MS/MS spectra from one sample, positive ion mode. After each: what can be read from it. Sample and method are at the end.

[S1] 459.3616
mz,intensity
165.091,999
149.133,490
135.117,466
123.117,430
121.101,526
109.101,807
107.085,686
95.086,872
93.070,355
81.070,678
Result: Fragments with one fitting formula: 149.133 C11H17+, 135.117 C10H15+, 123.117 C9H15+, 121.101 C9H13+, 109.101 C8H13+, 107.085 C8H11+, 95.086 C7H11+, 93.070 C7H9+, 81.070 C6H9+. Formula candidates: C25H51N2O3S+ (96% of fragment height). Eluted at 5.6 min.

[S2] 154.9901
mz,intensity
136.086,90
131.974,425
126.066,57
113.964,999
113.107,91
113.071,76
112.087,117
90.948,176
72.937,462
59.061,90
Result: Reads as inorganic or metal-containing ion. Confidence 0.80. Eluted at 5.4 min.

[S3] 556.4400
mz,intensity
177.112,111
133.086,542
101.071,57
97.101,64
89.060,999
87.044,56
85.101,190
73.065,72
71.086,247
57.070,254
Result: Likely Octaethylene glycol monododecyl ether, CCCCCCCCCCCCOCCOCCOCCOCCOCCOCCOCCOCCO or a close isomer (C28H58O9, [M+NH4]+). Likely class: Organooxygen compounds. Confidence 0.73. Eluted at 5.5 min.
Possible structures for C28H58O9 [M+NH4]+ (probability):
  Octaethylene glycol monododecyl ether, CCCCCCCCCCCCOCCOCCOCCOCCOCCOCCOCCOCCO (73%)
  other (27%)
Assigned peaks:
  m/z 57.070 C4H9+
  m/z 71.086 C5H11+
  m/z 73.065 C4H9O+
  m/z 85.101 C6H13+
  m/z 87.044 C4H7O2+
  m/z 89.060 C4H9O2+
  m/z 97.101 C7H13+
  m/z 133.086 C6H13O3+
  m/z 177.112 C8H17O4+

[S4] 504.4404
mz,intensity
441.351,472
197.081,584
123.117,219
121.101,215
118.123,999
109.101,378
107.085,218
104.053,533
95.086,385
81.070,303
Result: Ion formula C32H58NO3+; adduct and structure open. This scan alone may not settle the call. Confidence 0.93. Eluted at 5.6 min.
Assigned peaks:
  m/z 81.070 C6H9+
  m/z 95.086 C7H11+
  m/z 107.085 C8H11+
  m/z 109.101 C8H13+
  m/z 121.101 C9H13+
  m/z 123.117 C9H15+

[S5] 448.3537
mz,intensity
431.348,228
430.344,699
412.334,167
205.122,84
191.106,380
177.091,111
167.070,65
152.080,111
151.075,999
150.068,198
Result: Losses from the precursor: H2O to 430.344, 2 H2O to 412.334. Formula candidates: C26H46N3O3+ (92% of fragment height). Top candidate: [M+H]+ of C26H45N3O3. If C26H46N3O3+: main product ions: 430.344 C26H44N3O2+, 412.334 C26H42N3O+, 205.122 C13H17O2+, 191.106 C12H15O2+, 177.091 C11H13O2+, 167.070 C9H11O3+, 151.075 C9H11O2+. Eluted at 5.6 min.

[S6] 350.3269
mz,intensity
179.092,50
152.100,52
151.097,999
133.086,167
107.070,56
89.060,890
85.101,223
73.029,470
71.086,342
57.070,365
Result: Tentatively 2-[2-(2-tridecoxyethoxy)ethoxy]ethanol, CCCCCCCCCCCCCOCCOCCOCCO or a related isomer (C19H40O4, [M+NH4]+). Likely class: Organooxygen compounds. Confidence 0.64. Eluted at 5.5 min.
Possible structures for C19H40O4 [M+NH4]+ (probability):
  2-[2-(2-tridecoxyethoxy)ethoxy]ethanol, CCCCCCCCCCCCCOCCOCCOCCO (64%)
  2-[2-[2-(11-methyldodecoxy)ethoxy]ethoxy]ethanol, CC(C)CCCCCCCCCCOCCOCCOCCO (3%)
  other (33%)
Assigned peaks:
  m/z 57.070 C4H9+
  m/z 71.086 C5H11+
  m/z 73.029 C3H5O2+
  m/z 85.101 C6H13+
  m/z 107.070 C4H11O3+
  m/z 151.097 C6H15O4+

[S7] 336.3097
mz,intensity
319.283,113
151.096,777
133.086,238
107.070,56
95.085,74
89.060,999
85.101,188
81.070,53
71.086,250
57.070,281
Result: Likely Triethylene Glycol Monododecyl Ether, CCCCCCCCCCCCOCCOCCOCCO or a close isomer (C18H38O4, [M+NH4]+). Likely class: Organooxygen compounds. Confidence 0.79. Eluted at 5.5 min.
Possible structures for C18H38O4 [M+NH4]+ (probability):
  Triethylene Glycol Monododecyl Ether, CCCCCCCCCCCCOCCOCCOCCO (79%)
  2-[2-[2-(10-methylundecoxy)ethoxy]ethoxy]ethanol, CC(C)CCCCCCCCCOCCOCCOCCO (3%)
  other (18%)
Assigned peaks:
  m/z 57.070 C4H9+
  m/z 71.086 C5H11+
  m/z 81.070 C6H9+
  m/z 85.101 C6H13+
  m/z 95.085 C7H11+
  m/z 107.070 C4H11O3+
  m/z 151.096 C6H15O4+
  m/z 319.283 C18H39O4+

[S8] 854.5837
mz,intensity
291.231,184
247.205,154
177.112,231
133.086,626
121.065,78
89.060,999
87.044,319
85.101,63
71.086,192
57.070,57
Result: Tentatively CCCCCCCCCc1ccc(OCCOCCOCCOCCOCCOCCOCCOCCOCCOCCOCCOCCOCCOCCO)cc1 or a related isomer (C43H80O15, [M+NH4]+). Confidence 0.52. Eluted at 5.4 min.
Possible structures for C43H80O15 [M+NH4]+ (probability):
  CCCCCCCCCc1ccc(OCCOCCOCCOCCOCCOCCOCCOCCOCCOCCOCCOCCOCCOCCO)cc1 (33%)
  CCC(C)CCC(CC)c1ccc(OCCOCCOCCOCCOCCOCCOCCOCCOCCOCCOCCOCCOCCOCCO)cc1 (6%)
  CCCCCCC(C)(C)c1ccc(OCCOCCOCCOCCOCCOCCOCCOCCOCCOCCOCCOCCOCCOCCO)cc1 (4%)
  other (57%)
Assigned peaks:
  m/z 57.070 C4H9+
  m/z 71.086 C5H11+
  m/z 85.101 C6H13+
  m/z 87.044 C4H7O2+
  m/z 89.060 C4H9O2+
  m/z 121.065 C8H9O+
  m/z 133.086 C6H13O3+
  m/z 177.112 C8H17O4+
  m/z 247.205 C17H27O+
  m/z 291.231 C19H31O2+

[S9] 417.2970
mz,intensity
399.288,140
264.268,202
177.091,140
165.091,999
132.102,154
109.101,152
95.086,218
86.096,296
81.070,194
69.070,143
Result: Losses from the precursor: H2O to 399.288. Fragments with one fitting formula: 109.101 C8H13+, 95.086 C7H11+, 86.096 C5H12N+, 81.070 C6H9+, 69.070 C5H9+. Formula candidates: C21H41N2O6+ (100% of fragment height). Eluted at 5.6 min.

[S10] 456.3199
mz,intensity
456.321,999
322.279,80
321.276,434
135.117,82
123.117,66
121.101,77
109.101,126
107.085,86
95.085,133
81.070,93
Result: Fragments with one fitting formula: 135.117 C10H15+, 123.117 C9H15+, 121.101 C9H13+, 109.101 C8H13+, 107.085 C8H11+, 95.085 C7H11+, 81.070 C6H9+. Eluted at 5.5 min.

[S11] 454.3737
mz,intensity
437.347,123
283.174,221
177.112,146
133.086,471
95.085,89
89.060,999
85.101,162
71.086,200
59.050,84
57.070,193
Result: Tentatively CCCCCCCCCCCOCCOCCOCCOCCOCCOCCO or a related isomer (C23H48O7, [M+NH4]+). Likely class: Organooxygen compounds. Confidence 0.62. Eluted at 5.4 min.
Possible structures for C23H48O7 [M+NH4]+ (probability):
  CCCCCCCCCCCOCCOCCOCCOCCOCCOCCO (62%)
  other (38%)
Assigned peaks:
  m/z 57.070 C4H9+
  m/z 59.050 C3H7O+
  m/z 71.086 C5H11+
  m/z 85.101 C6H13+
  m/z 89.060 C4H9O2+
  m/z 95.085 C7H11+
  m/z 133.086 C6H13O3+
  m/z 177.112 C8H17O4+
  m/z 283.174 C12H27O7+
  m/z 437.347 C23H49O7+

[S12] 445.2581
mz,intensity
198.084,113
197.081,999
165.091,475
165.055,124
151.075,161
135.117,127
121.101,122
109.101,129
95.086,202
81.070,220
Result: Best ion formula, uncertain: C26H37O6+. Confidence 0.57. Eluted at 5.4 min.
Assigned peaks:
  m/z 81.070 C6H9+
  m/z 95.086 C7H11+
  m/z 109.101 C8H13+
  m/z 121.101 C9H13+
  m/z 135.117 C10H15+
  m/z 151.075 C9H11O2+
  m/z 165.055 C9H9O3+
  m/z 165.091 C10H13O2+
  m/z 197.081 C10H13O4+

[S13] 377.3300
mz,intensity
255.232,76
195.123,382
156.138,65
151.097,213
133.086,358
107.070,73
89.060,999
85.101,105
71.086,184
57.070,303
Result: Fragments with one fitting formula: 107.070 C4H11O3+, 89.060 C4H9O2+, 85.101 C6H13+, 71.086 C5H11+, 57.070 C4H9+. Eluted at 5.6 min.

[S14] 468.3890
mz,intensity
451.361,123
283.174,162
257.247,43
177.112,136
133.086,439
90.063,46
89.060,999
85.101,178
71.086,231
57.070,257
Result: Tentatively Hexaethylene glycol monododecyl ether, CCCCCCCCCCCCOCCOCCOCCOCCOCCOCCO or a related isomer (C24H50O7, [M+NH4]+). Likely class: Organooxygen compounds. Confidence 0.57. Eluted at 5.5 min.
Possible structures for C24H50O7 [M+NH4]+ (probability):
  Hexaethylene glycol monododecyl ether, CCCCCCCCCCCCOCCOCCOCCOCCOCCOCCO (57%)
  other (43%)
Assigned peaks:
  m/z 57.070 C4H9+
  m/z 71.086 C5H11+
  m/z 85.101 C6H13+
  m/z 257.247 C16H33O2+
  m/z 283.174 C12H27O7+
  m/z 451.361 C24H51O7+

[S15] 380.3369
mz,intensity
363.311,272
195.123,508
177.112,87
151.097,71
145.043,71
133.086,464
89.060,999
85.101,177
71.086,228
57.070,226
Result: Tentatively 3,6,9,12-Tetraoxatetracosan-1-ol, CCCCCCCCCCCCOCCOCCOCCOCCO or a related isomer (C20H42O5, [M+NH4]+). Likely class: Organooxygen compounds. Confidence 0.67. Eluted at 5.5 min.
Possible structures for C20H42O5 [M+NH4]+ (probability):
  3,6,9,12-Tetraoxatetracosan-1-ol, CCCCCCCCCCCCOCCOCCOCCOCCO (67%)
  2-[2-[2-(2-dodecan-2-yloxyethoxy)ethoxy]ethoxy]ethanol, CCCCCCCCCCC(C)OCCOCCOCCOCCO (9%)
  2-[2-[2-(2-dodecan-3-yloxyethoxy)ethoxy]ethoxy]ethanol, CCCCCCCCCC(CC)OCCOCCOCCOCCO (6%)
  other (18%)
Assigned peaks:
  m/z 57.070 C4H9+
  m/z 71.086 C5H11+
  m/z 85.101 C6H13+
  m/z 151.097 C6H15O4+
  m/z 195.123 C8H19O5+
  m/z 363.311 C20H43O5+

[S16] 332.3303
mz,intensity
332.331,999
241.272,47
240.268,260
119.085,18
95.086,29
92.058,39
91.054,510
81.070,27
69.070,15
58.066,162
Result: Likely Benzyl-dimethyl-tetradecylammonium, CCCCCCCCCCCCCC[N+](C)(C)Cc1ccccc1 or a close isomer (C23H42N, [M]+). Likely class: Benzene and substituted derivatives. Confidence 0.82. Eluted at 5.4 min.
Possible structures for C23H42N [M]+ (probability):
  Benzyl-dimethyl-tetradecylammonium, CCCCCCCCCCCCCC[N+](C)(C)Cc1ccccc1 (82%)
  other (18%)
Assigned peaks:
  m/z 58.066 C3H8N+
  m/z 81.070 C6H9+
  m/z 91.054 C7H7+
  m/z 95.086 C7H11+
  m/z 240.268 C16H34N+
  m/z 332.331 C23H42N+ (precursor)

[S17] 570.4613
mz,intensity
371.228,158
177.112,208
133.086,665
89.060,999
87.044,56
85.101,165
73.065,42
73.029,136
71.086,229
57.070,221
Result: Tentatively CCCCCCCCCCCCCOCCOCCOCCOCCOCCOCCOCCOCCO or a related isomer (C29H60O9, [M+NH4]+). Likely class: Organooxygen compounds. Confidence 0.54. Eluted at 5.5 min.
Possible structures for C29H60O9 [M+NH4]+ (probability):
  CCCCCCCCCCCCCOCCOCCOCCOCCOCCOCCOCCOCCO (54%)
  CC(C)CCCCCCCCCCOCCOCCOCCOCCOCCOCCOCCOCCO (5%)
  CCCCCCCCCCCC(C)OCCOCCOCCOCCOCCOCCOCCOCCO (4%)
  other (37%)
Assigned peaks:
  m/z 57.070 C4H9+
  m/z 71.086 C5H11+
  m/z 73.029 C3H5O2+
  m/z 73.065 C4H9O+
  m/z 85.101 C6H13+
  m/z 87.044 C4H7O2+
  m/z 89.060 C4H9O2+
  m/z 133.086 C6H13O3+
  m/z 177.112 C8H17O4+
  m/z 371.228 C16H35O9+

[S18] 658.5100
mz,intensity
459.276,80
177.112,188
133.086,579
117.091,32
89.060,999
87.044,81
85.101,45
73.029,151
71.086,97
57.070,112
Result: C33H72NO11+; most likely C33H68O11 as [M+NH4]+. No structure assigned. Likely class: Organooxygen compounds. Confidence 0.76. Eluted at 5.5 min.
Possible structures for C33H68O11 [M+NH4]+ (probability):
  C13-Alcohol-10-ethoxylate, CCCCCCCCCCCCCOCCOCCOCCOCCOCCOCCOCCOCCOCCOCCO (23%)
  CCCCCCCCCCCC(C)OCCOCCOCCOCCOCCOCCOCCOCCOCCOCCO (20%)
  CC(C)CCCCCCCCCCOCCOCCOCCOCCOCCOCCOCCOCCOCCOCCO (5%)
  other (52%)
Assigned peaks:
  m/z 57.070 C4H9+
  m/z 71.086 C5H11+
  m/z 73.029 C3H5O2+
  m/z 85.101 C6H13+
  m/z 87.044 C4H7O2+
  m/z 89.060 C4H9O2+
  m/z 133.086 C6H13O3+
  m/z 177.112 C8H17O4+

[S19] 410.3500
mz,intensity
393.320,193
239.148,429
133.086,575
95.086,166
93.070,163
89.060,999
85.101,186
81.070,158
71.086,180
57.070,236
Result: Tentatively 2-[2-[2-[2-(2-undecoxyethoxy)ethoxy]ethoxy]ethoxy]ethanol, CCCCCCCCCCCOCCOCCOCCOCCOCCO or a related isomer (C21H44O6, [M+NH4]+). Confidence 0.52. Eluted at 5.4 min.
Possible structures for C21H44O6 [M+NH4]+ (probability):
  2-[2-[2-[2-(2-undecoxyethoxy)ethoxy]ethoxy]ethoxy]ethanol, CCCCCCCCCCCOCCOCCOCCOCCOCCO (52%)
  CC(C)CCCCCCCCOCCOCCOCCOCCOCCO (6%)
  CCCCCCCC(C)CCOCCOCCOCCOCCOCCO (5%)
  CCC(C)CCCCCCCOCCOCCOCCOCCOCCO (5%)
  other (32%)
Assigned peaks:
  m/z 57.070 C4H9+
  m/z 71.086 C5H11+
  m/z 81.070 C6H9+
  m/z 85.101 C6H13+
  m/z 93.070 C7H9+
  m/z 95.086 C7H11+
  m/z 239.148 C10H23O6+
  m/z 393.320 C21H45O6+

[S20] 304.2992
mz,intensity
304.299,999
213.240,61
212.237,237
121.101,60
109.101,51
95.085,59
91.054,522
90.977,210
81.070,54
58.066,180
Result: Likely Benzododecinium, CCCCCCCCCCCC[N+](C)(C)Cc1ccccc1 or a close isomer (C21H38N, [M]+). Likely class: Benzene and substituted derivatives. This scan alone may not settle the call. Confidence 0.85. Eluted at 5.5 min.
Possible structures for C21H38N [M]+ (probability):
  Benzododecinium, CCCCCCCCCCCC[N+](C)(C)Cc1ccccc1 (85%)
  other (15%)
Assigned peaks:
  m/z 58.066 C3H8N+
  m/z 81.070 C6H9+
  m/z 91.054 C7H7+
  m/z 95.085 C7H11+
  m/z 109.101 C8H13+
  m/z 121.101 C9H13+
  m/z 212.237 C14H30N+
  m/z 304.299 C21H38N+ (precursor)

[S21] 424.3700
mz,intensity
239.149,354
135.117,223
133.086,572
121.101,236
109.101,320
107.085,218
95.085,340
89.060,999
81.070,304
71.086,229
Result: Fragments with one fitting formula: 135.117 C10H15+, 121.101 C9H13+, 109.101 C8H13+, 107.085 C8H11+, 95.085 C7H11+, 89.060 C4H9O2+, 81.070 C6H9+, 71.086 C5H11+. Eluted at 5.5 min.

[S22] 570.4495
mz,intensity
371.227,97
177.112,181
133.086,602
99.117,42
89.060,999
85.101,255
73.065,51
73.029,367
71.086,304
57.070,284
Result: Fragments with one fitting formula: 89.060 C4H9O2+, 85.101 C6H13+, 73.029 C3H5O2+, 71.086 C5H11+, 57.070 C4H9+. Eluted at 5.5 min.

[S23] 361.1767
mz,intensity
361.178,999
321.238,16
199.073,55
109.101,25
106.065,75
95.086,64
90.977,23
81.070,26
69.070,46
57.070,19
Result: Best ion formula, uncertain: C16H29N2O5S+. The call may need more than this one scan. Confidence 0.52. Eluted at 5.4 min.
Possible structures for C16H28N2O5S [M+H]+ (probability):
  CC(C)=CC(=O)SCCNC(=O)CCNC(=O)C(O)C(C)(C)CO (14%)
  other (86%)
Assigned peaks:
  m/z 57.070 C4H9+
  m/z 69.070 C5H9+
  m/z 81.070 C6H9+
  m/z 95.086 C7H11+
  m/z 106.065 C7H8N+
  m/z 109.101 C8H13+
  m/z 361.178 C16H29N2O5S+ (precursor)

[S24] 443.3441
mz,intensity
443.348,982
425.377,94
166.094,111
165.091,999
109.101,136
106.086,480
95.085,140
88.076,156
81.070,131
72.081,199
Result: Fragments with one fitting formula: 109.101 C8H13+, 106.086 C4H12NO2+, 95.085 C7H11+, 88.076 C4H10NO+, 81.070 C6H9+, 72.081 C4H10N+. Eluted at 5.5 min.

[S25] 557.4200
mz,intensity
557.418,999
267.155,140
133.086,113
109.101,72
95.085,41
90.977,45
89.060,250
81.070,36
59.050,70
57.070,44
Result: Fragments with one fitting formula: 109.101 C8H13+, 95.085 C7H11+, 89.060 C4H9O2+, 81.070 C6H9+, 59.050 C3H7O+, 57.070 C4H9+. Eluted at 5.4 min.

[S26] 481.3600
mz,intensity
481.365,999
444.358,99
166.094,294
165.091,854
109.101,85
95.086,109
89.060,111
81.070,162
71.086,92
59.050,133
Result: Fragments with one fitting formula: 109.101 C8H13+, 95.086 C7H11+, 89.060 C4H9O2+, 81.070 C6H9+, 71.086 C5H11+, 59.050 C3H7O+. Formula candidates: C27H49N2O5+ (100% of fragment height). Eluted at 5.4 min.

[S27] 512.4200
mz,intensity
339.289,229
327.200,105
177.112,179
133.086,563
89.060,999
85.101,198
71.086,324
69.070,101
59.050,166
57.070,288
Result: Fragments with one fitting formula: 89.060 C4H9O2+, 85.101 C6H13+, 71.086 C5H11+, 69.070 C5H9+, 59.050 C3H7O+, 57.070 C4H9+. Eluted at 5.5 min.

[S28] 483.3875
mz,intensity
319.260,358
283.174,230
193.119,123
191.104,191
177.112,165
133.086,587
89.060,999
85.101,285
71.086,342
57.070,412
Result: Fragments with one fitting formula: 89.060 C4H9O2+, 85.101 C6H13+, 71.086 C5H11+, 57.070 C4H9+. Eluted at 5.5 min.

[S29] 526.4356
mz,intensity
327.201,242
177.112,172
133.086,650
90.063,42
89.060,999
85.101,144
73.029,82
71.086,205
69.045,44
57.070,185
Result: Fragments with one fitting formula: 89.060 C4H9O2+, 85.101 C6H13+, 73.029 C3H5O2+, 71.086 C5H11+, 57.070 C4H9+. Eluted at 5.5 min.

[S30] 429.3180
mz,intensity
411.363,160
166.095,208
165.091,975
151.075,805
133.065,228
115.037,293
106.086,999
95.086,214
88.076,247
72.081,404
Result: C22H46NaO6+; most likely C22H46O6 as [M+Na]+. No structure assigned. This scan alone may not settle the call. Confidence 0.72. Eluted at 5.4 min.
Assigned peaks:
  m/z 95.086 C7H11+
  m/z 115.037 C3H8NaO3+
  m/z 133.065 C9H9O+
  m/z 151.075 C9H11O2+
  m/z 165.091 C10H13O2+

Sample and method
Organism: Mus musculus
Instrument: Q Exactive
Preparation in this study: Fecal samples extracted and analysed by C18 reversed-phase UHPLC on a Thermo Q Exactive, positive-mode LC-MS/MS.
Sample metadata: latitude and longitude as deposited: 42.06 N, 87.67 W; strain: C57BL/6N; method: C18 RP UHPLC, Q Exactive, positive mode; material: feces; time: before sleep disruption; medium: high-fat diet; treatment: control (no sleep disruption)
Dataset: ONR MouseStudy
